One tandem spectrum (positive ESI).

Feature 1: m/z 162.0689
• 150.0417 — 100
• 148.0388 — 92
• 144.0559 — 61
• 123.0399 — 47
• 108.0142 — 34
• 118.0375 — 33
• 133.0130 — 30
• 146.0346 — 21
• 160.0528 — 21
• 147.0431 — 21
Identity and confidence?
Unknown. Eluted at 0.2 min.

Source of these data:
Source: Moorena bouillonii
MS platform: impact HD
Sample metadata: latitude and longitude as deposited: 13.45 N, 144.66 E; extract: dichloromethane-methanol (2:1); setting: Guam; material: cyanobacterial biomass; shrimp association: shrimp
Data set: Moorena bouillonii extracts
